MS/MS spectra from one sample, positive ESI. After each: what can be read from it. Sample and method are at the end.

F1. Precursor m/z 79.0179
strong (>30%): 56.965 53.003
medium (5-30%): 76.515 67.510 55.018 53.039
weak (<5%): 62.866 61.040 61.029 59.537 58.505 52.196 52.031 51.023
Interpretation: Ion formula C5H3O+; adduct and structure open. Another ion of the same compound would help confirm this. Some main peaks are unassigned, so the spectrum may be mixed. RT 2.7 min.

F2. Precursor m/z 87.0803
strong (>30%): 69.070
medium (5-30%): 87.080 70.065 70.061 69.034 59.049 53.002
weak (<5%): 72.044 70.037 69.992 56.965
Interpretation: Mass differences fit H2O to 69.070. Likely formula C5H10O ([M+H]+, ion C5H11O+). A better scan would help confirm this. Estimated probability 0.92. RT 2.7 min.
Candidates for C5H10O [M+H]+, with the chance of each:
- Cyclopentanol, OC1CCCC1: 31%
- 2-methyl-3-buten-2-ol, C=CC(C)(C)O: 5%
- something else: 64%

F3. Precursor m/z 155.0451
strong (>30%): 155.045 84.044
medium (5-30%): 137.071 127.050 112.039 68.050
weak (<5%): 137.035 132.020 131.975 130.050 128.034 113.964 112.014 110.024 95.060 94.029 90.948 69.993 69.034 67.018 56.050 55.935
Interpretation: Mass differences fit CO to 127.050, HNCO to 112.039. Fragments: 112.039 C5H6NO2+, 84.044 C4H6NO+. Likely formula C6H6N2O3 ([M+H]+, ion C6H7N2O3+). Estimated probability 0.71. RT 2.7 min.
Candidates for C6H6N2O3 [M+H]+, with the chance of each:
- 2-(2,4-dioxo-1H-pyrimidin-5-yl)acetaldehyde, O=CCc1c[nH]c(=O)[nH]c1=O: 11%
- something else: 89%

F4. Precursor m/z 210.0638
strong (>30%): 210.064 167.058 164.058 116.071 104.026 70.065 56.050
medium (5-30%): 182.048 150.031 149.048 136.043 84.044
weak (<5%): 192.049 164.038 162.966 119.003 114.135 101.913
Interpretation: Mass differences fit HNCO to 167.058, CH2O2 to 164.058. Tentative composition C7H13KN3O2+. Another ion of the same compound would help confirm this. Estimated probability 0.55. RT 2.7 min.

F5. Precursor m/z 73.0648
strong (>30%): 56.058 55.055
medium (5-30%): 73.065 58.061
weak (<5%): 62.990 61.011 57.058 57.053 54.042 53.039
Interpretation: Mass differences fit H2O to 55.055. Likely formula C4H8O ([M+H]+, ion C4H9O+). Estimated probability 1.00. RT 2.7 min.
Candidates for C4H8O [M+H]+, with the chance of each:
- 2-methylpropanal, CC(C)C=O: 33%
- Butanal, CCCC=O: 11%
- Butanone, CCC(C)=O: 10%
- something else: 46%

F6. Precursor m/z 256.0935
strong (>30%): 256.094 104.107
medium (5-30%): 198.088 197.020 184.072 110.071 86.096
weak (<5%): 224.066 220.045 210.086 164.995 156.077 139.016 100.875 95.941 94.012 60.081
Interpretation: Mass differences fit C3H9N to 197.020. Tentative composition C8H19NO6P+. Estimated probability 0.69. RT 2.7 min.

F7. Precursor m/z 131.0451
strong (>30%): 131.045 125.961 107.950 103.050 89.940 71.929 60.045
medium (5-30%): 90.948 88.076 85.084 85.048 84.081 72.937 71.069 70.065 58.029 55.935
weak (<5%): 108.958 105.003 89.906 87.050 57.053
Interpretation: Mass differences fit CO to 103.050. Tentative composition C4H7N2O3+. Another ion of the same compound would help confirm this. RT 2.7 min.

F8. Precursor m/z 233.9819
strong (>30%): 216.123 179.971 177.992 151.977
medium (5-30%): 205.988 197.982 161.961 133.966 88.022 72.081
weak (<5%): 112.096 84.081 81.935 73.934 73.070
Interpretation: Likely metal adduct ion. Estimated probability 0.51. RT 2.7 min.

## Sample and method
Organism: Homo sapiens
Sample metadata: material: plasma; method: LC-MS/MS positive, data-dependent MS2 setting IE0
Project: Metabolomic Profiling of Biological Reference Materials using a Multi-Platform High Resolution Mass Spectrometric Approach
